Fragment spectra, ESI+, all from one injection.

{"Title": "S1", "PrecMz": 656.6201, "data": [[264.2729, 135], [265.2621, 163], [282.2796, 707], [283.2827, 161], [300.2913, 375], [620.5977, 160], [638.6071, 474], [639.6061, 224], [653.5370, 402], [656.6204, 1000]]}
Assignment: C40H82NO5+; most likely C40H81NO5 as [M+H]+. No structure assigned. tR 9.0 min.

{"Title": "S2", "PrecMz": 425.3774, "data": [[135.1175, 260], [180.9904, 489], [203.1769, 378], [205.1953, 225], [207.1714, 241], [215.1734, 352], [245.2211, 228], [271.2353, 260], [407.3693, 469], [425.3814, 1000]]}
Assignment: Low-mass fragments fit 135.1175 C10H15+. tR 9.0 min.

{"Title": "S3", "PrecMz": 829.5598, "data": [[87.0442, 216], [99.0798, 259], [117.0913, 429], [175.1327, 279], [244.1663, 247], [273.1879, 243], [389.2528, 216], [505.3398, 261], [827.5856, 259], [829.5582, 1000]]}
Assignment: Low-mass fragments fit 117.0913 C6H13O2+, 87.0442 C4H7O2+. tR 9.0 min.

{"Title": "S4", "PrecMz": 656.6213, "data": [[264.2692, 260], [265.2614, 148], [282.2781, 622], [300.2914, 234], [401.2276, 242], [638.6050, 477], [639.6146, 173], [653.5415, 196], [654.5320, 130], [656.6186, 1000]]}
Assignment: Best ion formula, uncertain: C40H82NO5+. This scan alone may not settle the call. tR 9.0 min.

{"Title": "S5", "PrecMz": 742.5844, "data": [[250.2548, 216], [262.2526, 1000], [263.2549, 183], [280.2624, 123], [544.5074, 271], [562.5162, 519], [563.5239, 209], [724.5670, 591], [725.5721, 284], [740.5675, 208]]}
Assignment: The ion is C42H80NO9+. This scan alone may not settle the call. tR 9.0 min.

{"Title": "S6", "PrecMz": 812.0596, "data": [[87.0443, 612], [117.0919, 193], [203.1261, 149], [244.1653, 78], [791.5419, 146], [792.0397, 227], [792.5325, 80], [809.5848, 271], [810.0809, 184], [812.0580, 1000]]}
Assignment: Low-mass fragments fit 87.0443 C4H7O2+. tR 9.0 min.

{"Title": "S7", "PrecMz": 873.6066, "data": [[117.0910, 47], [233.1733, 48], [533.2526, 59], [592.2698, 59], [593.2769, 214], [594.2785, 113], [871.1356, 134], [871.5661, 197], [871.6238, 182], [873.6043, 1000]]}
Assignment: Low-mass fragments fit 117.0910 C6H13O2+. tR 9.0 min.

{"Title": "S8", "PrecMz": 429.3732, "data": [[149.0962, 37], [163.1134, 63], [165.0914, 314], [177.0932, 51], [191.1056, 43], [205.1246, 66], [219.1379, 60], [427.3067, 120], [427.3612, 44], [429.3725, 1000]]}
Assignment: The ion is C29H49O2+. This scan alone may not settle the call. Estimated probability 0.94. tR 9.1 min.
Candidates for C29H48O2 [M+H]+, with the chance of each: 30% C=C(C)CCCC(C)CCCC(C)CCCC1(C)CCc2c(C)c(O)c(C)c(C)c2O1 | 3% C=C(C)C(CCC(C)CCCC(C)C)CCC1(C)CCc2c(C)c(O)c(C)c(C)c2O1 | 67% something else
Peaks: 429.3725 = precursor | 219.1379 = C14H19O2+ | 165.0914 = C10H13O2+ | 149.0962 = C10H13O+

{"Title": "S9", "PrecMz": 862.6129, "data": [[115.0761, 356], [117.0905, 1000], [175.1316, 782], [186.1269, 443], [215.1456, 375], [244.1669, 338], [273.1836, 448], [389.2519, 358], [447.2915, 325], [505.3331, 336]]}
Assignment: Not annotated. tR 9.1 min.

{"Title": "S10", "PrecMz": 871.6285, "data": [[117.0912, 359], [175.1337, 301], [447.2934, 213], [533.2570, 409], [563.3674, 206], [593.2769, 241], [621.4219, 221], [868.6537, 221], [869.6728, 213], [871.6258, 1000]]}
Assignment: Low-mass fragments fit 117.0912 C6H13O2+. tR 9.1 min.

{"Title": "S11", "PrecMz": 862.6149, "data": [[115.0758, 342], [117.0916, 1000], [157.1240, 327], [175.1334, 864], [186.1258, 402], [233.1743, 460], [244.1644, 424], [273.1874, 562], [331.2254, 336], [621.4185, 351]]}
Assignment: Low-mass fragments fit 117.0916 C6H13O2+, 115.0758 C6H11O2+. tR 9.1 min.

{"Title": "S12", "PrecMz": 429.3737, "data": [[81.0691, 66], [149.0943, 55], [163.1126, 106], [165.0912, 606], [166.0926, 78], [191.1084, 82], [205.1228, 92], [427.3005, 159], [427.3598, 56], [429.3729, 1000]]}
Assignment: Best ion formula, uncertain: C29H49O2+. Estimated probability 0.90. tR 9.1 min.
Peaks: 429.3729 = precursor | 205.1228 = C13H17O2+ | 165.0912 = C10H13O2+ | 163.1126 = C11H15O+ | 81.0691 = C6H9+

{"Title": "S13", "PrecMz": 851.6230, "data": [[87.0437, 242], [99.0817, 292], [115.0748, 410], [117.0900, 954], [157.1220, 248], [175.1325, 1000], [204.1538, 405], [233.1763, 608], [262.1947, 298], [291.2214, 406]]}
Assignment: Low-mass fragments fit 157.1220 C9H17O2+, 87.0437 C4H7O2+. tR 9.1 min.

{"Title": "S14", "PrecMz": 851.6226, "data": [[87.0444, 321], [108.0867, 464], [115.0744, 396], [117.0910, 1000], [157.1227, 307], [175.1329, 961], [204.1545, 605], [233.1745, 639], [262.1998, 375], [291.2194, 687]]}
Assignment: Low-mass fragments fit 157.1227 C9H17O2+, 117.0910 C6H13O2+, 87.0444 C4H7O2+. tR 9.1 min.

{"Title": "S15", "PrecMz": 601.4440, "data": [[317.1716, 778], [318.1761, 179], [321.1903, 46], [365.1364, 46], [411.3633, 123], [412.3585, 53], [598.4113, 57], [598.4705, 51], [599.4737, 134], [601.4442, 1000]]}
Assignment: Best ion formula, uncertain: C37H61O6+. This scan alone may not settle the call. tR 9.1 min.

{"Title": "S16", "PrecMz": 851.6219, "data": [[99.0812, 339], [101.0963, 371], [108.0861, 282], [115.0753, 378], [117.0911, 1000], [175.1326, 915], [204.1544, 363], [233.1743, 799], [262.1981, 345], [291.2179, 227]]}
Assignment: Low-mass fragments fit 117.0911 C6H13O2+, 115.0753 C6H11O2+, 101.0963 C6H13O+. tR 9.1 min.

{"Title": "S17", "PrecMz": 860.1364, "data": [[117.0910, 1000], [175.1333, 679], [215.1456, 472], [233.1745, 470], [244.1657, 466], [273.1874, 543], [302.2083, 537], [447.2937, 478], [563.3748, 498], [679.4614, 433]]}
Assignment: Low-mass fragments fit 117.0910 C6H13O2+. tR 9.1 min.

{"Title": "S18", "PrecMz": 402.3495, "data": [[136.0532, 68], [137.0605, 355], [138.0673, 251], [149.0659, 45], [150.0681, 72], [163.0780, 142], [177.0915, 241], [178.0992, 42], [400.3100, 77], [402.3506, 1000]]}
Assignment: Formula candidates: C23H49NO2P+, score 0.11. tR 9.1 min.

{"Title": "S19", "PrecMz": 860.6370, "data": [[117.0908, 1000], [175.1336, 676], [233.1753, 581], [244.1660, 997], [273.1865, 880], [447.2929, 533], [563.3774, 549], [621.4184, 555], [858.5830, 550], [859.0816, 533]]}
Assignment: Low-mass fragments fit 117.0908 C6H13O2+. tR 9.1 min.

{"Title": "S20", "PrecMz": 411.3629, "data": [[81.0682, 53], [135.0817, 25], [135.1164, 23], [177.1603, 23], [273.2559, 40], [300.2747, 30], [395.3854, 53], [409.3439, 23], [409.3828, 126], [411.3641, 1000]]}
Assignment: The ion is C29H47O+. This scan alone may not settle the call. tR 9.2 min.

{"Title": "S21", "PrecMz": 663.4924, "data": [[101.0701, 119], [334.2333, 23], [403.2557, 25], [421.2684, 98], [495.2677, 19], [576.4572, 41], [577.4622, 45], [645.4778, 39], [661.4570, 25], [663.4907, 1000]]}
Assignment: Best ion formula, uncertain: C36H68N2NaO7+. This scan alone may not settle the call. tR 9.2 min.

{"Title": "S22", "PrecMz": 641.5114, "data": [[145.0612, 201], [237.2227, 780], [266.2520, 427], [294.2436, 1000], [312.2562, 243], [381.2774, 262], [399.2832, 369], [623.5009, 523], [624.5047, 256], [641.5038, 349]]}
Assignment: C36H69N2O7+; most likely C36H68N2O7 as [M+H]+. No structure assigned. tR 9.2 min.

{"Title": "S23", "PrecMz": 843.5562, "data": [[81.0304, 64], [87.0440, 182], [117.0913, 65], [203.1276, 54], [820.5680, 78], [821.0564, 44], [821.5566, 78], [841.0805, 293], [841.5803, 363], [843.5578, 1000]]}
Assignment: Low-mass fragments fit 117.0913 C6H13O2+, 87.0440 C4H7O2+. tR 9.2 min.

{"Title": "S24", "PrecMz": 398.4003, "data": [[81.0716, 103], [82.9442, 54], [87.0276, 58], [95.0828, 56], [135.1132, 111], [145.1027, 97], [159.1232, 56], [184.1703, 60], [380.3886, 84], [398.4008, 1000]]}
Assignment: Best ion formula, uncertain: C25H52NO2+. This scan alone may not settle the call. tR 9.2 min.

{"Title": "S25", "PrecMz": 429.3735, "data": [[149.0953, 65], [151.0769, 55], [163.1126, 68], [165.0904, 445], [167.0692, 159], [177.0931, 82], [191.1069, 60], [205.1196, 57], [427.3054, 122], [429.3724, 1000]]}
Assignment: The ion is C29H49O2+. This scan alone may not settle the call. Estimated probability 0.97. tR 9.2 min.
Peaks: 429.3724 = precursor | 191.1069 = C12H15O2+ | 165.0904 = C10H13O2+ | 163.1126 = C11H15O+ | 149.0953 = C10H13O+

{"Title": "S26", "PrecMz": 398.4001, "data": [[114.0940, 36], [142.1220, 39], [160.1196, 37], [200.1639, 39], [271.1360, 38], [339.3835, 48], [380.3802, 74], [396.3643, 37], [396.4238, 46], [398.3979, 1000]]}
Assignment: The ion is C25H52NO2+. This scan alone may not settle the call. tR 9.2 min.

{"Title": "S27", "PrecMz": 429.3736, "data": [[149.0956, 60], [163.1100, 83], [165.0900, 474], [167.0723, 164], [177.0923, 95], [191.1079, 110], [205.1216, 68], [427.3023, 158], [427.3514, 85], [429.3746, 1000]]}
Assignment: Best ion formula, uncertain: C29H49O2+. tR 9.2 min.

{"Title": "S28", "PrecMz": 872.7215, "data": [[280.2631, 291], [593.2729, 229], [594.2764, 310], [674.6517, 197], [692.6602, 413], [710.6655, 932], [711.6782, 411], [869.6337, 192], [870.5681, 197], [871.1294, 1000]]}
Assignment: The ion is C50H98NO10+. This scan alone may not settle the call. tR 9.2 min.

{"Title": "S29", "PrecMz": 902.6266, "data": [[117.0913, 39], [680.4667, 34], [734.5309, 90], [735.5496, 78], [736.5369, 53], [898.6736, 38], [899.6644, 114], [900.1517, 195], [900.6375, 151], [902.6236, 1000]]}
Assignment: Low-mass fragments fit 117.0913 C6H13O2+. tR 9.2 min.

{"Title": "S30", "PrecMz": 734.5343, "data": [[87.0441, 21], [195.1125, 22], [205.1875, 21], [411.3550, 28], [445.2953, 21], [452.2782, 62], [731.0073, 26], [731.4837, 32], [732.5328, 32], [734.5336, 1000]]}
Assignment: The ion is C44H73NNaO6+. This ion alone may not settle the call. tR 9.2 min.

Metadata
Organism: Homo sapiens
Instrument: maXis
Sample metadata: material: feces
Study: Danone fermentation study
Tags: fecal, fermentation, fermented foods
Accession: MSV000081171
